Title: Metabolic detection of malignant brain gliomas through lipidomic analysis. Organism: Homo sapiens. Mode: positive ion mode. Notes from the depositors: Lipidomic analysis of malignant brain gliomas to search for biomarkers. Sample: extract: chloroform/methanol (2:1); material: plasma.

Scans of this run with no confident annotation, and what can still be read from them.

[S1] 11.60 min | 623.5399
(370.3546;15)
(369.3516;100) C27H45+
(175.1481;11) C13H19+
(161.1325;28) C12H17+
(149.1325;13) C11H17+
(147.1169;32) C11H15+
(135.1170;21) C10H15+
(109.1015;24) C8H13+
(95.0860;25) C7H11+
(81.0705;22) C6H9+
Annotation: Tentatively the lipid CE 15:2;O (C42H70O3, [M+H]+). (p = 0.53)

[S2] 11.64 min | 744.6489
(370.3549;18)
(369.3514;100) C27H45+
(175.1483;7) C13H19+
(161.1324;16) C12H17+
(147.1168;19) C11H15+
(135.1169;12) C10H15+
(109.1016;11) C8H13+
(95.0861;12) C7H11+
(83.0861;13) C6H11+
(81.0705;11) C6H9+
Annotation: Ion C47H86NO5+, likely [M+NH4]+ of C47H82O5; structure open. (p = 0.78)

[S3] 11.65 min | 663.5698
(663.5687;24) C45H75O3+ (precursor)
(370.3543;20)
(369.3517;100) C27H45+
(161.1325;28) C12H17+
(147.1169;38) C11H15+
(135.1169;21) C10H15+
(121.1014;16) C9H13+
(109.1016;26) C8H13+
(95.0861;32) C7H11+
(81.0705;35) C6H9+
Annotation: Ion C45H75O3+, likely [M+H]+ of C45H74O3; structure open. (p = 0.95)

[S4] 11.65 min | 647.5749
(647.5740;100) C45H75O2+ (precursor)
(369.3516;49) C27H45+
(279.2320;38) C18H31O2+
(147.1169;30) C11H15+
(109.1016;35) C8H13+
(107.0859;25) C8H11+
(95.0860;63) C7H11+
(93.0705;24) C7H9+
(81.0705;77) C6H9+
(67.0550;28) C5H7+
Annotation: Tentatively the lipid CE 18:3 (C45H74O2, [M+H]+). (p = 0.58)

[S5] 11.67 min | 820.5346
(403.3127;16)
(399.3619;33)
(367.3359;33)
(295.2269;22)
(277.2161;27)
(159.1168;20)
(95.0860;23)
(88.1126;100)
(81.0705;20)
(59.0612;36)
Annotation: By mass alone: 95.0860 C7H11+, 88.1126 C5H14N+, 81.0705 C6H9+, 59.0612 C2H7N2+.

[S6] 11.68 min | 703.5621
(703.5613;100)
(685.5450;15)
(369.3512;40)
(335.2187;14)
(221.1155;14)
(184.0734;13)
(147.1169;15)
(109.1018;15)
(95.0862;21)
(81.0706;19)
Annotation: By mass alone: 147.1169 C11H15+, 109.1018 C8H13+, 95.0862 C7H11+, 81.0706 C6H9+. Formula candidates: C42H75N2O6+, score 0.17.

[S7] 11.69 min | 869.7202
(615.4984;48) C39H67O5+
(613.4829;91) C39H65O5+
(589.4831;90) C37H65O5+
(587.4677;40) C37H63O5+
(277.2163;100) C18H29O2+
(95.0860;64) C7H11+
(93.0704;55) C7H9+
(81.0705;74) C6H9+
(71.0863;68) C5H11+
(67.0550;49) C5H7+
Annotation: Ion formula probably C55H97O7+.

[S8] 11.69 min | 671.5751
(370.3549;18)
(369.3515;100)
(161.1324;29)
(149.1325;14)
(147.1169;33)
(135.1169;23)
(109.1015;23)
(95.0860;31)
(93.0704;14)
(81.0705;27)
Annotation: By mass alone: 149.1325 C11H17+, 147.1169 C11H15+, 135.1169 C10H15+, 109.1015 C8H13+, 95.0860 C7H11+, 93.0704 C7H9+, 81.0705 C6H9+. Formula candidates: C47H75O2+, score 0.48.

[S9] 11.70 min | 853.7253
(853.7278;100) C53H98NaO6+ (precursor)
(403.3128;57)
(367.3362;64)
(277.2163;60)
(159.1168;53) C12H15+
(95.0861;84) C7H11+
(88.1127;84)
(81.0706;77) C6H9+
(69.0707;47) C5H9+
(67.0550;50) C5H7+
Annotation: Ion formula probably C53H98NaO6+. A better scan would help confirm this. (p = 0.83)

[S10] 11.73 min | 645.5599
(645.5606;94) C45H73O2+ (precursor)
(369.3515;100) C27H45+
(161.1326;33) C12H17+
(147.1169;45) C11H15+
(135.1169;28) C10H15+
(109.1015;41) C8H13+
(95.0860;58) C7H11+
(81.0706;54) C6H9+
(69.0706;23) C5H9+
(67.0550;21) C5H7+
Annotation: Probably CE 18:4, C45H72O2, as [M+H]+. A better scan would help confirm this. (p = 0.70)

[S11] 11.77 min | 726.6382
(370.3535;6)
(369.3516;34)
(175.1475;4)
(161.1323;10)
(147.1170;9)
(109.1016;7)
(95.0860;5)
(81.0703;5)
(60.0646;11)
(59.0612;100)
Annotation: Ion formula probably C47H84NO4+. Another ion of the same compound would help confirm this. Some main peaks are unassigned, so the spectrum may be mixed.

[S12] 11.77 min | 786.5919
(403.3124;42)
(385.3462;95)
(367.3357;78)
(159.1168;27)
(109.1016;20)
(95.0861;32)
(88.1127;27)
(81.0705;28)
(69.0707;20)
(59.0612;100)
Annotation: By mass alone: 109.1016 C8H13+, 95.0861 C7H11+, 88.1127 C5H14N+, 81.0705 C6H9+, 69.0707 C5H9+, 59.0612 C2H7N2+.

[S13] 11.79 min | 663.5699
(369.3516;100) C27H45+
(295.2268;23) C18H31O3+
(277.2162;24) C18H29O2+
(175.1481;12) C13H19+
(161.1325;27) C12H17+
(147.1169;32) C11H15+
(135.1170;18) C10H15+
(109.1016;22) C8H13+
(95.0860;26) C7H11+
(81.0705;26) C6H9+
Annotation: Tentatively CCCc1oc(CCCCCCCCC(=O)OC2CCC3(C)C(=CCC4C3CCC3(C)C(C(C)CCCC(C)C)CCC43)C2)c(C)c1C or a related isomer (C45H74O3, [M+H]+). (p = 0.52)

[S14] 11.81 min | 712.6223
(370.3547;16)
(369.3517;100) C27H45+
(175.1482;8) C13H19+
(161.1325;19) C12H17+
(149.1325;8) C11H17+
(147.1169;23) C11H15+
(135.1170;14) C10H15+
(109.1016;16) C8H13+
(95.0861;17) C7H11+
(81.0705;15) C6H9+
Annotation: Tentatively CCCCCCCCC=CCCCCCCCC(=O)OC(=O)OC1CCC2(C)C(=CCC3C2CCC2(C)C(C(C)CCCC(C)C)CCC32)C1 or a related isomer (C46H78O4, [M+NH4]+). Likely class: Steroids and steroid derivatives. (p = 0.52)

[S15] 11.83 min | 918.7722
(613.4821;38)
(575.5029;71) C37H67O4+
(491.3735;72) C30H51O5+
(467.3737;44) C28H51O5+
(109.1016;64) C8H13+
(95.0861;91) C7H11+
(93.0705;41) C7H9+
(81.0706;100) C6H9+
(69.0707;42) C5H9+
(67.0550;98) C5H7+
Annotation: Ion formula probably C56H104NO8+.

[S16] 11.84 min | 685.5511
(685.5528;100) C45H74NaO3+ (precursor)
(369.3499;2)
(318.2122;10)
(317.2085;89) C18H30NaO3+
(161.1320;3)
(147.1165;2)
(95.0855;2)
Annotation: Ion C45H74NaO3+, likely [M+Na]+ of C45H74O3; structure open. Likely class: Steroids and steroid derivatives. (p = 0.82)

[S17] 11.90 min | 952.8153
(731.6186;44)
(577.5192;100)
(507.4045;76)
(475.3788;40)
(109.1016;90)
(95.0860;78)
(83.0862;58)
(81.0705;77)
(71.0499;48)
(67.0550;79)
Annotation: By mass alone: 109.1016 C8H13+, 95.0860 C7H11+, 83.0862 C6H11+, 81.0705 C6H9+, 67.0550 C5H7+.

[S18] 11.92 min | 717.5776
(717.5790;100) C46H78NaO4+ (precursor)
(370.3549;14)
(369.3517;53)
(349.2346;73) C19H34NaO4+
(161.1323;10) C12H17+
(147.1168;17) C11H15+
(135.1170;10) C10H15+
(109.1014;13) C8H13+
(95.0861;12) C7H11+
(81.0705;12) C6H9+
Annotation: Tentatively CCCCCCCCC=CCCCCCCCC(=O)OC(=O)OC1CCC2(C)C(=CCC3C2CCC2(C)C(C(C)CCCC(C)C)CCC32)C1 or a related isomer (C46H78O4, [M+Na]+). Another ion of the same compound would help confirm this. (p = 0.51)

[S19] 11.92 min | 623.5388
(370.3545;14)
(369.3515;100) C27H45+
(175.1481;9) C13H19+
(161.1325;22) C12H17+
(147.1168;24) C11H15+
(135.1170;17) C10H15+
(121.1014;10) C9H13+
(109.1016;16) C8H13+
(95.0861;19) C7H11+
(81.0705;18) C6H9+
Annotation: Tentatively the lipid CE 15:2;O (C42H70O3, [M+H]+). (p = 0.53)

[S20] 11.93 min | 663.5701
(369.3516;100) C27H45+
(295.2268;27) C18H31O3+
(277.2161;29) C18H29O2+
(161.1325;38) C12H17+
(147.1169;41) C11H15+
(135.1170;29) C10H15+
(121.1015;17) C9H13+
(109.1016;32) C8H13+
(95.0860;31) C7H11+
(81.0706;30) C6H9+
Annotation: Ion C45H75O3+, likely [M+H]+ of C45H74O3; structure open. (p = 0.95)

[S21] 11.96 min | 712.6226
(370.3550;17)
(369.3514;100) C27H45+
(175.1476;9) C13H19+
(161.1326;19) C12H17+
(147.1171;21) C11H15+
(135.1169;13) C10H15+
(109.1016;16) C8H13+
(95.0861;19) C7H11+
(83.0862;10) C6H11+
(81.0706;15) C6H9+
Annotation: Tentatively CCCCCCCCC=CCCCCCCCC(=O)OC(=O)OC1CCC2(C)C(=CCC3C2CCC2(C)C(C(C)CCCC(C)C)CCC32)C1 or a related isomer (C46H78O4, [M+NH4]+). Likely class: Steroids and steroid derivatives. (p = 0.52)

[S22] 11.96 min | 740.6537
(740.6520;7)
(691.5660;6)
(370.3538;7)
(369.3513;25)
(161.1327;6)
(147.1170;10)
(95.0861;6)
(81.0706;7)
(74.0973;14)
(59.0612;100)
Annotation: Ion formula probably C48H86NO4+. A better scan would help confirm this. Some main peaks are unassigned, so the spectrum may be mixed.

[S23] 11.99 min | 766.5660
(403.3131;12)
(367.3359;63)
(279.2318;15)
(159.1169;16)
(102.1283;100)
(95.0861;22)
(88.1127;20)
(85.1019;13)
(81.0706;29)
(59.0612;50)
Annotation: By mass alone: 102.1283 C6H16N+, 95.0861 C7H11+, 88.1127 C5H14N+, 85.1019 C6H13+, 81.0706 C6H9+, 59.0612 C2H7N2+.

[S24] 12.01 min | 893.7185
(893.7203;100) C55H98NaO7+ (precursor)
(637.4822;12) C39H66NaO5+
(399.3625;29)
(367.3361;16)
(317.2089;39) C18H30NaO3+
(109.1016;15) C8H13+
(95.0861;25) C7H11+
(81.0706;22) C6H9+
(69.0706;14) C5H9+
(67.0550;13) C5H7+
Annotation: Ion formula probably C55H98NaO7+.

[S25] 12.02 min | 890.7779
(616.5034;49)
(590.4854;46)
(578.5213;34)
(278.2200;64)
(277.2164;100) C18H29O2+
(95.0861;48) C7H11+
(93.0705;41) C7H9+
(81.0706;56) C6H9+
(69.0706;33) C5H9+
(67.0551;40) C5H7+
Annotation: Ion formula probably C55H104NO7+. A better scan would help confirm this. (p = 0.86)

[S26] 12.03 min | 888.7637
(615.4985;50) C39H67O5+
(589.4831;41) C37H65O5+
(577.5191;29) C37H69O4+
(277.2163;100) C18H29O2+
(151.1119;20) C10H15O+
(95.0861;15) C7H11+
(93.0705;20) C7H9+
(81.0706;26) C6H9+
(69.0706;15) C5H9+
(67.0550;17) C5H7+
Annotation: Ion formula probably C55H102NO7+.

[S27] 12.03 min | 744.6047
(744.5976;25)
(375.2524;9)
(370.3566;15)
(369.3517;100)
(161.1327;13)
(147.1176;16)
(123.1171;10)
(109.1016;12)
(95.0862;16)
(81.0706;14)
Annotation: By mass alone: 161.1327 C12H17+, 147.1176 C11H15+, 123.1171 C9H15+, 109.1016 C8H13+, 95.0862 C7H11+, 81.0706 C6H9+.

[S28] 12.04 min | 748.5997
(370.3559;18)
(369.3517;100) C27H45+
(161.1326;20) C12H17+
(149.1323;10) C11H17+
(147.1168;22) C11H15+
(135.1170;17) C10H15+
(109.1017;17) C8H13+
(95.0861;17) C7H11+
(81.0705;15) C6H9+
(59.0612;11)
Annotation: Ion formula probably C47H83KNO3+. Another ion of the same compound would help confirm this. (p = 0.55)

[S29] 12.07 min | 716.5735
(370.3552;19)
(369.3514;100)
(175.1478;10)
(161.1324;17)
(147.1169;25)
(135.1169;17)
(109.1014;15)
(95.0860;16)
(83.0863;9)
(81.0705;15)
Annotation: By mass alone: 147.1169 C11H15+, 135.1169 C10H15+, 109.1014 C8H13+, 95.0860 C7H11+, 83.0863 C6H11+, 81.0705 C6H9+.

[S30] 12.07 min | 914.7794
(616.5018;19)
(615.4981;100) C39H67O5+
(603.5354;31) C39H71O4+
(277.2162;74) C18H29O2+
(107.0860;18) C8H11+
(95.0861;24) C7H11+
(93.0704;21) C7H9+
(81.0705;30) C6H9+
(69.0706;23) C5H9+
(67.0550;23) C5H7+
Annotation: Ion formula probably C57H104NO7+. (p = 0.64).
Chance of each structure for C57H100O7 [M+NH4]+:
- CCCCCCCCCCC=CCCCCCCCCCCCC(=O)OCC1OC(OC2CCC3(C)C(=CCC4C3CCC3(C)C(C(C)CCCC(C)C)CCC43)C2)C(O)C(O)C1O: 7%
- CCCCCCCCC=CCCCCCCCCCCCC(=O)OCC1OC(OC2CCC3(C)C(=CCC4C3CCC3(C)C(C(C)CCC(CC)C(C)C)CCC43)C2)C(O)C(O)C1O: 6%
- CCCCCCCCCCCCCCCCCCCCCCC(=O)OCC1OC(OC2CCC3(C)C(=CCC4C3CCC3(C)C(C(C)C=CC(C)C(C)C)CCC43)C2)C(O)C(O)C1O: 5%
- none of these: 82%
